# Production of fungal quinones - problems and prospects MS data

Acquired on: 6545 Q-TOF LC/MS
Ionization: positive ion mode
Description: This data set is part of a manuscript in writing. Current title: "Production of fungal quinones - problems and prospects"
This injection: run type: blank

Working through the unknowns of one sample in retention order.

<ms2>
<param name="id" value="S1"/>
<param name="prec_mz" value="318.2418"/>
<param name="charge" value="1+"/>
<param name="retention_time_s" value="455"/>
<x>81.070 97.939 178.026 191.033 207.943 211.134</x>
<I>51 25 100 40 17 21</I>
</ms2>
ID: Ion formula C18H33NNaO2+; adduct and structure open. This ion alone may not settle the call. Some main peaks are unassigned, so the spectrum may be mixed.

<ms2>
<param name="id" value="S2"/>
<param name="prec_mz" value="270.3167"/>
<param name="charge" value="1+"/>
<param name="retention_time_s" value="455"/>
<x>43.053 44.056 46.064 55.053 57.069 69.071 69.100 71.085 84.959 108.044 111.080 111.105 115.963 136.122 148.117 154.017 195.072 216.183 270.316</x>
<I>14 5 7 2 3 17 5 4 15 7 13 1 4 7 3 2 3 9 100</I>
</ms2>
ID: Ion formula C18H40N+; adduct and structure open.

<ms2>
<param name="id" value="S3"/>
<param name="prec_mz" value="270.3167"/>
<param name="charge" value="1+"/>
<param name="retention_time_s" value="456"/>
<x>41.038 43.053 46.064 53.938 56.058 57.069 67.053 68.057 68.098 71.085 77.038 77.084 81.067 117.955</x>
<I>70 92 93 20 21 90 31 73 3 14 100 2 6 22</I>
<ion>"C3H5+" "C3H7+" "C2H8N+" "" "" "C4H9+" "" "" "" "C5H11+" "" "" "" ""</ion>
</ms2>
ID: Ion formula C18H40N+; adduct and structure open. A better scan would help confirm this. Estimated probability 0.92.

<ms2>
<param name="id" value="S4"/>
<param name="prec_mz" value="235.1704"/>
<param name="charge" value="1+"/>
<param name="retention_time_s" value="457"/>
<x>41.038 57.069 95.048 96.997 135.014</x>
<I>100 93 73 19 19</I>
<ion>"C3H5+" "C4H9+" "" "" ""</ion>
</ms2>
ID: [M+H]+ of C15H22O2; a weak lead is 3,5-Ditert-butyl-4-hydroxybenzaldehyde, CC(C)(C)c1cc(C=O)cc(C(C)(C)C)c1O or something close to it. Estimated probability 0.52.
Ranked candidates for C15H22O2 [M+H]+: 3,5-Ditert-butyl-4-hydroxybenzaldehyde, CC(C)(C)c1cc(C=O)cc(C(C)(C)C)c1O: 0.47; 3,5-Di-tert-butylsalicylaldehyde, CC(C)(C)c1cc(C=O)c(O)c(C(C)(C)C)c1: 0.23; other: 0.30

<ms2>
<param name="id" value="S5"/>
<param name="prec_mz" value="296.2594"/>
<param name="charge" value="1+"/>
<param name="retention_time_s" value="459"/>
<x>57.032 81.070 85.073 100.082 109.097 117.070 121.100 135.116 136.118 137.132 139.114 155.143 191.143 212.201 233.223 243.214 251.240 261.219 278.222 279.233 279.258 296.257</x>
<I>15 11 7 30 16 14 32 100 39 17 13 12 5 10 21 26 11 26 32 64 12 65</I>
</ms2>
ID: Ion formula C18H34NO2+; adduct and structure open.

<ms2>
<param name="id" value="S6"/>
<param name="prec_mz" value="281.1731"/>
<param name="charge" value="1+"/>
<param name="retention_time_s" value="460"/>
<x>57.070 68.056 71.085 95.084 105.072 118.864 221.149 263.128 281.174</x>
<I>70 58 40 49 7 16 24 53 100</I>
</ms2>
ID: Losses from the precursor: C2H4O2 to 221.149. Low-mass fragments fit 71.085 C5H11+, 57.070 C4H9+. No formula scored well. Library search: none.

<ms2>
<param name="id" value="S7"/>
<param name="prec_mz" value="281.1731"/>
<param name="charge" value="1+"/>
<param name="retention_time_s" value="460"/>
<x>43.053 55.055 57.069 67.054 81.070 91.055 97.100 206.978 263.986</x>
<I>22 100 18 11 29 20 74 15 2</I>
<ion>"" "C4H7+" "C4H9+" "C5H7+" "C6H9+" "C7H7+" "" "" ""</ion>
</ms2>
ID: Ion C14H26NaO4+, likely [M+Na]+ of C14H26O4; structure open. Estimated probability 0.72.
Ranked candidates for C14H26O4 [M+Na]+: (6-methoxy-6-oxohexyl) heptanoate, CCCCCCC(=O)OCCCCCC(=O)OC: 0.26; 6-octanoyloxyhexanoic acid, CCCCCCCC(=O)OCCCCCC(=O)O: 0.09; other: 0.65

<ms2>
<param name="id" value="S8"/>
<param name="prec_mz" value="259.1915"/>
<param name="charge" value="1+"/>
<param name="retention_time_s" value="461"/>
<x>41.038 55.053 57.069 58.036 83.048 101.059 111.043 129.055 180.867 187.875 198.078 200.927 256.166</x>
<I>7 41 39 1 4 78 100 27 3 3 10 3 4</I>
<ion>"C3H5+" "C4H7+" "C4H9+" "" "C5H7O+" "C5H9O2+" "C6H7O2+" "C6H9O3+" "" "" "" "" ""</ion>
</ms2>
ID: Likely Mono(2-ethylhexyl) adipate, CCCCC(CC)COC(=O)CCCCC(=O)O or a close isomer (C14H26O4, [M+H]+). Likely class: Fatty Acyls. Estimated probability 0.79.
Ranked candidates for C14H26O4 [M+H]+: Mono(2-ethylhexyl) adipate, CCCCC(CC)COC(=O)CCCCC(=O)O: 0.39; Diisobutyl adipate, CC(C)COC(=O)CCCCC(=O)OCC(C)C: 0.04; other: 0.57

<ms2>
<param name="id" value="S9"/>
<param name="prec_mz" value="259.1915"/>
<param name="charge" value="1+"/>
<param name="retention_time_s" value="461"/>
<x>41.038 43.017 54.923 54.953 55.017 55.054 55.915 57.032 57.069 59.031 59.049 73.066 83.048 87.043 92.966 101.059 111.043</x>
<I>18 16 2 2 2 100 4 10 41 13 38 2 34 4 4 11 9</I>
<ion>"C3H5+" "C2H3O+" "" "" "" "C4H7+" "" "C3H5O+" "C4H9+" "" "C3H7O+" "" "C5H7O+" "C4H7O2+" "" "C5H9O2+" "C6H7O2+"</ion>
</ms2>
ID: Ion C14H27O4+, likely [M+H]+ of C14H26O4; structure open. Estimated probability 0.99.
Ranked candidates for C14H26O4 [M+H]+: dibutyladipate, CCCCOC(=O)CCCCC(=O)OCCCC: 0.30; Diisobutyl adipate, CC(C)COC(=O)CCCCC(=O)OCC(C)C: 0.13; Mono(2-ethylhexyl) adipate, CCCCC(CC)COC(=O)CCCCC(=O)O: 0.03; other: 0.54

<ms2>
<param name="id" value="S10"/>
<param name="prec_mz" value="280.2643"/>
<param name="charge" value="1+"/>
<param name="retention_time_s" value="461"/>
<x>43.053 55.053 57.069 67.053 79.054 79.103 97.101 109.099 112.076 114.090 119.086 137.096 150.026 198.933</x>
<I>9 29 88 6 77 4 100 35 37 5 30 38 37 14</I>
<ion>"" "C4H7+" "C4H9+" "" "C6H7+" "" "C7H13+" "" "C6H10NO+" "" "C9H11+" "C9H13O+" "" ""</ion>
</ms2>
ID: Tentatively the lipid FA 18:2 amide (C18H33NO, [M+H]+). Estimated probability 0.55.

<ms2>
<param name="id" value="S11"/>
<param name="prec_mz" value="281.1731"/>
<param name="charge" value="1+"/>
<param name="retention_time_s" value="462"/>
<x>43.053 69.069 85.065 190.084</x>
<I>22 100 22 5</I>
<ion>"" "C5H9+" "C5H9O+" ""</ion>
</ms2>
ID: Likely Mono(2-ethylhexyl) adipate, CCCCC(CC)COC(=O)CCCCC(=O)O or a close isomer (C14H26O4, [M+Na]+). This ion alone may not settle the call. Estimated probability 0.77.

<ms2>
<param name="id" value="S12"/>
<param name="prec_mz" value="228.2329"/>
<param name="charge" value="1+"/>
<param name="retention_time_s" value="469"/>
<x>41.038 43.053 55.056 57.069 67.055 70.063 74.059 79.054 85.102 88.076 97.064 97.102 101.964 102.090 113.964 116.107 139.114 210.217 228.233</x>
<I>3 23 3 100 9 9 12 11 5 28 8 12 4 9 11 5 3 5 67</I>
<ion>"" "" "" "C4H9+" "C5H7+" "" "" "C6H7+" "C6H13+" "C4H10NO+" "C6H9O+" "" "" "C5H12NO+" "" "C6H14NO+" "" "" "C14H30NO+ precursor"</ion>
</ms2>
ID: [M+H]+ of C14H29NO; a weak lead is Tetradecanamide, CCCCCCCCCCCCCC(N)=O or something close to it. This spectrum alone may not be enough to confirm it. Estimated probability 0.60.
Ranked candidates for C14H29NO [M+H]+: Tetradecanamide, CCCCCCCCCCCCCC(N)=O: 0.60; other: 0.40

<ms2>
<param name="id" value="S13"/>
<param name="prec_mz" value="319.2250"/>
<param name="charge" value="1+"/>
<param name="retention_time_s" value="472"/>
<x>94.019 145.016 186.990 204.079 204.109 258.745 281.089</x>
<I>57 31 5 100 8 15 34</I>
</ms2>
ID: Ion formula C18H32NaO3+; adduct and structure open. This ion alone may not settle the call. Some main peaks are unassigned, so the spectrum may be mixed.

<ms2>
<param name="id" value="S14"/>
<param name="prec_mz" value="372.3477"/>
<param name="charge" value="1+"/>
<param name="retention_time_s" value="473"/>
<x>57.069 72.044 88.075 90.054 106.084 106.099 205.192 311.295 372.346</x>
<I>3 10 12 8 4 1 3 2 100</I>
<ion>"C4H9+" "C3H6NO+" "C4H10NO+" "C3H8NO2+" "" "" "" "C20H39O2+" "C22H46NO3+ precursor"</ion>
</ms2>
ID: Best ion formula, uncertain: C22H46NO3+. Estimated probability 0.86.
Ranked candidates for C22H45NO3 [M+H]+: N,N-bis(2-hydroxyethyl)octadecanamide, CCCCCCCCCCCCCCCCCC(=O)N(CCO)CCO: 0.39; 2-(2-hydroxyethylamino)ethyl octadecanoate, CCCCCCCCCCCCCCCCCC(=O)OCCNCCO: 0.08; other: 0.53

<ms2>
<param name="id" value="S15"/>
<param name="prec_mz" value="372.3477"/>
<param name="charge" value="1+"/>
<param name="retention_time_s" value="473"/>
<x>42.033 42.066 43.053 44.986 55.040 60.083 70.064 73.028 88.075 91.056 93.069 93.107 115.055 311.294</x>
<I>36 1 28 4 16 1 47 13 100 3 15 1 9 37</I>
<ion>"C2H4N+" "" "C3H7+" "" "" "" "C4H8N+" "C3H5O2+" "C4H10NO+" "" "C7H9+" "" "" "C20H39O2+"</ion>
</ms2>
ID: Best ion formula, uncertain: C22H46NO3+. Estimated probability 0.88.
Ranked candidates for C22H45NO3 [M+H]+: 2-(2-hydroxyethylamino)ethyl octadecanoate, CCCCCCCCCCCCCCCCCC(=O)OCCNCCO: 0.29; N,N-bis(2-hydroxyethyl)octadecanamide, CCCCCCCCCCCCCCCCCC(=O)N(CCO)CCO: 0.09; other: 0.62

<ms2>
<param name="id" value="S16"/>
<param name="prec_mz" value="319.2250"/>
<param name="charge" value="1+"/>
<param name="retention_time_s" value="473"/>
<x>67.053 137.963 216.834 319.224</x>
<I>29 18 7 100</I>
<ion>"C5H7+" "" "" "C18H32NaO3+ precursor"</ion>
</ms2>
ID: Best ion formula, uncertain: C18H32NaO3+. Estimated probability 0.51.

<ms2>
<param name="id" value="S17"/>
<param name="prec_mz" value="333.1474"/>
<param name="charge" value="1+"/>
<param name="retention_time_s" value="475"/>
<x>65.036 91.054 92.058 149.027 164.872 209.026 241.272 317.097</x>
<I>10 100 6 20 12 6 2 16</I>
<ion>"" "C7H7+" "" "" "" "" "" ""</ion>
</ms2>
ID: Tentatively Avobenzone, COc1ccc(C(=O)CC(=O)c2ccc(C(C)(C)C)cc2)cc1 (C20H22O3, [M+Na]+). Estimated probability 0.56.
Ranked candidates for C20H22O3 [M+Na]+: Avobenzone, COc1ccc(C(=O)CC(=O)c2ccc(C(C)(C)C)cc2)cc1: 0.56; other: 0.44

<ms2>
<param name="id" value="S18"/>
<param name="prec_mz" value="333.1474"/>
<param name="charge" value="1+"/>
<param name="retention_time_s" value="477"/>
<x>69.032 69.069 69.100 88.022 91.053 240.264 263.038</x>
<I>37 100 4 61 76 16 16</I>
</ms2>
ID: Ion formula C20H22NaO3+; adduct and structure open. This ion alone may not settle the call.

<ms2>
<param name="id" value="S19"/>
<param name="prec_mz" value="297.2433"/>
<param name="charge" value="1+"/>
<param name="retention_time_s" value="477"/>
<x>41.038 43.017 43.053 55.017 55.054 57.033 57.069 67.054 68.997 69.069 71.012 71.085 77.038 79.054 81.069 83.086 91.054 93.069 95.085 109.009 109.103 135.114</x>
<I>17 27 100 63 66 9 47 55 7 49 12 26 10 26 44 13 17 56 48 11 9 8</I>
<ion>"C3H5+" "C2H3O+" "C3H7+" "C3H3O+" "C4H7+" "C3H5O+" "C4H9+" "C5H7+" "C3HO2+" "C5H9+" "C3H3O2+" "C5H11+" "C6H5+" "C6H7+" "C6H9+" "C6H11+" "C7H7+" "C7H9+" "C7H11+" "" "" ""</ion>
</ms2>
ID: Tentatively the lipid FA 18:2;O (C18H32O3, [M+H]+). Estimated probability 0.64.

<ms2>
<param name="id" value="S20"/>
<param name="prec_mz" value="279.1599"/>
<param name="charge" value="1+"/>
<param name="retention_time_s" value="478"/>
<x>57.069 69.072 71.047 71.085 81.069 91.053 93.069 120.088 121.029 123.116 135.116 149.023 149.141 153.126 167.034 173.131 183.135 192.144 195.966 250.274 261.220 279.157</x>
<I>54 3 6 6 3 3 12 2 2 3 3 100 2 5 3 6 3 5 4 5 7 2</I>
<ion>"C4H9+" "" "" "C5H11+" "" "" "C7H9+" "" "" "" "" "C8H5O3+" "" "C10H17O+" "" "C13H17+" "" "" "" "" "" "C16H23O4+ precursor"</ion>
</ms2>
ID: Ion C16H23O4+, likely [M+H]+ of C16H22O4; structure open. Estimated probability 0.95.
Ranked candidates for C16H22O4 [M+H]+: Dibutyl phthalate, CCCCOC(=O)c1ccccc1C(=O)OCCCC: 0.30; Diisobutyl phthalate, CC(C)COC(=O)c1ccccc1C(=O)OCC(C)C: 0.15; other: 0.55

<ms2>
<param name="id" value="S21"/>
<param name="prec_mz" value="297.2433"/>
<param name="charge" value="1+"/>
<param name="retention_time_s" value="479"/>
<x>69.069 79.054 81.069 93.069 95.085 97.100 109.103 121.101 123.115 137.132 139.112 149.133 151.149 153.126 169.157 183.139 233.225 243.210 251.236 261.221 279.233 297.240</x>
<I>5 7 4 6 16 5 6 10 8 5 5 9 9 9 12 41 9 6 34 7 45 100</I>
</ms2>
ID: Ion C18H33O3+, likely [M+H]+ of C18H32O3; structure open.

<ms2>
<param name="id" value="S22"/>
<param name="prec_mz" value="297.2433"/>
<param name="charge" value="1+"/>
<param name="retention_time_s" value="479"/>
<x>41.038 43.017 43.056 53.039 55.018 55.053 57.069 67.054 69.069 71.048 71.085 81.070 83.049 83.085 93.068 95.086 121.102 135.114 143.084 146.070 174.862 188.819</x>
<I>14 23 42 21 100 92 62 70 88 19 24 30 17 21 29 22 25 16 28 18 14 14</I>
<ion>"C3H5+" "C2H3O+" "" "C4H5+" "C3H3O+" "C4H7+" "C4H9+" "C5H7+" "C5H9+" "C4H7O+" "C5H11+" "C6H9+" "C5H7O+" "C6H11+" "" "C7H11+" "" "" "" "" "" ""</ion>
</ms2>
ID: Tentatively the lipid FA 18:2;O (C18H32O3, [M+H]+). Estimated probability 0.64.
